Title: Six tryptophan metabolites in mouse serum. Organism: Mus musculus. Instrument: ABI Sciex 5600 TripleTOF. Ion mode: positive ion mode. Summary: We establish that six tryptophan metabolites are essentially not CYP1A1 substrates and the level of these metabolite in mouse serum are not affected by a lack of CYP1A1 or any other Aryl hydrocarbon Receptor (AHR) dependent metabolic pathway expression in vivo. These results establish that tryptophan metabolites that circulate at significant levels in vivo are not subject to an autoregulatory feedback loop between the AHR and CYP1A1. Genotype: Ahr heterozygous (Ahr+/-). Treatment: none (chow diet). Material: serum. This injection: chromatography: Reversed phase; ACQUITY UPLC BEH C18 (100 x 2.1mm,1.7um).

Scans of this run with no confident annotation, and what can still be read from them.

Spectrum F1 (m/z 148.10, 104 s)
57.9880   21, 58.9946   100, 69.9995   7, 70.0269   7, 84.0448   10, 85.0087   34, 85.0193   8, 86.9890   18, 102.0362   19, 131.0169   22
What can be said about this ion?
Likely inorganic or metal-containing ion. This scan alone may not settle the call. Confidence 0.78.

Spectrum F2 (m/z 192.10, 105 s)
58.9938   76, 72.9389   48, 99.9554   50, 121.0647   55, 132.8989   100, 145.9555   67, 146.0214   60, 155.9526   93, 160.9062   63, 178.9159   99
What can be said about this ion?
Likely inorganic or metal-containing ion. This scan alone may not settle the call. Confidence 0.78.

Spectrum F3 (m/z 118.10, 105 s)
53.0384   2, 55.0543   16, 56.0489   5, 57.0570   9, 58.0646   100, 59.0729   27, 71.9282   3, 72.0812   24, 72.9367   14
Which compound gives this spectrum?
No confident formula. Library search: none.

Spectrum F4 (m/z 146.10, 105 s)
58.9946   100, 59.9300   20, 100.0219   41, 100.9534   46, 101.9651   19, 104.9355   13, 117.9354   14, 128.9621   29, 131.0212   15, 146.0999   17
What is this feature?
Likely inorganic or metal-containing ion. This scan alone may not settle the call. Confidence 0.78.

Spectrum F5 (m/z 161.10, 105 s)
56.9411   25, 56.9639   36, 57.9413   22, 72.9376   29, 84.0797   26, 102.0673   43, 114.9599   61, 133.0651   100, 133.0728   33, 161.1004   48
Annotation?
Likely inorganic or metal-containing ion. This scan alone may not settle the call. Confidence 0.78.

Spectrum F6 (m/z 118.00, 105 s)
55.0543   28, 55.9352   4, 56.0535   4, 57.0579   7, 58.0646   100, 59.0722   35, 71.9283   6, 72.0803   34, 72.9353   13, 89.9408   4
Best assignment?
Likely inorganic or metal-containing ion. This scan alone may not settle the call. Confidence 0.78.

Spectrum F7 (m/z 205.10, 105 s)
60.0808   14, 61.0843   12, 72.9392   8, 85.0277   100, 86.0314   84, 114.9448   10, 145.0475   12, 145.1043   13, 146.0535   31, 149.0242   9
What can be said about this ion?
Likely inorganic or metal-containing ion. This scan alone may not settle the call. Confidence 0.78.

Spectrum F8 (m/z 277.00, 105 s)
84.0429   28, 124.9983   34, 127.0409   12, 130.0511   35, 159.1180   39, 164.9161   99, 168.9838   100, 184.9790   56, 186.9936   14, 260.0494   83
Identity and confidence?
Likely inorganic or metal-containing ion. This scan alone may not settle the call. Confidence 0.78.

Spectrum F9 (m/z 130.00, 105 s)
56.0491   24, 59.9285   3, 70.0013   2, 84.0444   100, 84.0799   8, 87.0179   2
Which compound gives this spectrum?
Likely inorganic or metal-containing ion. This scan alone may not settle the call. Confidence 0.78.

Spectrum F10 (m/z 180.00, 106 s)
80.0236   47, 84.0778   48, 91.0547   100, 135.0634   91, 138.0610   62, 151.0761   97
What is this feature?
Likely inorganic or metal-containing ion. This scan alone may not settle the call. Confidence 0.78.

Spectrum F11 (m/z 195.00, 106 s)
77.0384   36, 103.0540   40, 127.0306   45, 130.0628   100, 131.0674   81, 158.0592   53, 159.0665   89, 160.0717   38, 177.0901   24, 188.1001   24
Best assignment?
No confident formula. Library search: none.

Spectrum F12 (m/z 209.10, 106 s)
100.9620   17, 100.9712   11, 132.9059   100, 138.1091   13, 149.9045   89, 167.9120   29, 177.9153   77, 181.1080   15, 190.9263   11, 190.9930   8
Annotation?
Likely inorganic or metal-containing ion. Confidence 0.80.

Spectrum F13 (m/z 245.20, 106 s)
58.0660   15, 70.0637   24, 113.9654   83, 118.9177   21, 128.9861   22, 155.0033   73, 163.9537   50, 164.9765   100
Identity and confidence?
Likely inorganic or metal-containing ion. This scan alone may not settle the call. Confidence 0.78.

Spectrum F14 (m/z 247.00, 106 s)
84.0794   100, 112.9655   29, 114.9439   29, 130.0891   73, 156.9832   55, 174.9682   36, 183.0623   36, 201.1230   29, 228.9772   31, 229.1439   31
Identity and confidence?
Likely inorganic or metal-containing ion. This scan alone may not settle the call. Confidence 0.78.

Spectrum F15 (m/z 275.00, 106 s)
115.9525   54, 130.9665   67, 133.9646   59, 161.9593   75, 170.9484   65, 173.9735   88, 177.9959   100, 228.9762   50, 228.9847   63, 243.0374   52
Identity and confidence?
Likely inorganic or metal-containing ion. This scan alone may not settle the call. Confidence 0.78.

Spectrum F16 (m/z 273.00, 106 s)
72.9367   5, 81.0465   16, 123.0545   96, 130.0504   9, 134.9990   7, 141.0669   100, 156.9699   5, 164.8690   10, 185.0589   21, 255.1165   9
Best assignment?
Likely inorganic or metal-containing ion. This scan alone may not settle the call. Confidence 0.78.

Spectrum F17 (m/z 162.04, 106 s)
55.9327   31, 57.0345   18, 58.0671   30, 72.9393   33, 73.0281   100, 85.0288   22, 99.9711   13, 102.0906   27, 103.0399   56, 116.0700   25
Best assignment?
Small ions: 85.0288 C4H5O2+, 73.0281 C3H5O2+. No confident formula. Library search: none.

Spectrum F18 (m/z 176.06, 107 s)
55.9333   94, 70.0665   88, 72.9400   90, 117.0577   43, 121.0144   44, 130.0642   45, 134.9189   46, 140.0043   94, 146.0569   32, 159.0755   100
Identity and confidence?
Likely inorganic or metal-containing ion. This scan alone may not settle the call. Confidence 0.78.

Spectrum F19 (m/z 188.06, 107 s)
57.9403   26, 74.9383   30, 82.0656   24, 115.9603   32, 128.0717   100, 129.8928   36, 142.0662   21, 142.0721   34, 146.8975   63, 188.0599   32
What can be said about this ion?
Likely inorganic or metal-containing ion. This scan alone may not settle the call. Confidence 0.78.

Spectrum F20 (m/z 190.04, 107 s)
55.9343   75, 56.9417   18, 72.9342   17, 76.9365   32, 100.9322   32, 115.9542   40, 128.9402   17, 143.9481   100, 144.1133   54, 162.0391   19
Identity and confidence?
Likely inorganic or metal-containing ion. This scan alone may not settle the call. Confidence 0.78.

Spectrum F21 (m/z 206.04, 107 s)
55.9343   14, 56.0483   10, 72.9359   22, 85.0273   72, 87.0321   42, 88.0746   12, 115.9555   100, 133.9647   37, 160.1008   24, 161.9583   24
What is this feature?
Likely inorganic or metal-containing ion. This scan alone may not settle the call. Confidence 0.78.

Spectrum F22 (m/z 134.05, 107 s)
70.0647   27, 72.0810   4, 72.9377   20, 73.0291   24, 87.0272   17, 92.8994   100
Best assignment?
Likely inorganic or metal-containing ion. This scan alone may not settle the call. Confidence 0.78.

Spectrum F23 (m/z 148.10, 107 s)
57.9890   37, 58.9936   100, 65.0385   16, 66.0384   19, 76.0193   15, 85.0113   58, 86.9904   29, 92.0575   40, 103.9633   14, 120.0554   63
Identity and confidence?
Likely inorganic or metal-containing ion. This scan alone may not settle the call. Confidence 0.78.

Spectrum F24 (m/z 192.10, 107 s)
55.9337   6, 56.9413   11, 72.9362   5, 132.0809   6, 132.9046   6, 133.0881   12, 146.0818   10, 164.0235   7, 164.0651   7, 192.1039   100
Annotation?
Likely inorganic or metal-containing ion. This scan alone may not settle the call. Confidence 0.78.

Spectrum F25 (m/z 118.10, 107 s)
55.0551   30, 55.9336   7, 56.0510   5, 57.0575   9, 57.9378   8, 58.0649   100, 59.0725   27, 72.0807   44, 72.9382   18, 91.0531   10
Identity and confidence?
No confident formula. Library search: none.

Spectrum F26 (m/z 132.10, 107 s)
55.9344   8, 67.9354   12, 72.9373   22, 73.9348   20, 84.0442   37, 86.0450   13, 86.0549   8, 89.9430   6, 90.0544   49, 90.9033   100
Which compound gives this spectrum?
No confident formula. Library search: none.

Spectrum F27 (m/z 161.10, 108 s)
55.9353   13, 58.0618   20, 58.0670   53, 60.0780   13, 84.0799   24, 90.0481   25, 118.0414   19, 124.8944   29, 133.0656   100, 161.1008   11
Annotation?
Likely inorganic or metal-containing ion. This scan alone may not settle the call. Confidence 0.78.

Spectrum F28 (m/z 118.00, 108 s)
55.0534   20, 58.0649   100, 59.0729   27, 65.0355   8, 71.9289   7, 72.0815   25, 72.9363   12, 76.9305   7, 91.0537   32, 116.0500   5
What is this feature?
Likely inorganic or metal-containing ion. This scan alone may not settle the call. Confidence 0.78.

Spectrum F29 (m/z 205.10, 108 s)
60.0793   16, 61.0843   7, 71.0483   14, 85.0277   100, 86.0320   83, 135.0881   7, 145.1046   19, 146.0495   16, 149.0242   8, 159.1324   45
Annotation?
Likely inorganic or metal-containing ion. This scan alone may not settle the call. Confidence 0.78.

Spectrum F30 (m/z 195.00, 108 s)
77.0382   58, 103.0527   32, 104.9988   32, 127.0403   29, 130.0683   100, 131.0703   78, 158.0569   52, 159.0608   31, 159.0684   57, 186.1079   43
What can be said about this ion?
Likely inorganic or metal-containing ion. This scan alone may not settle the call. Confidence 0.78.
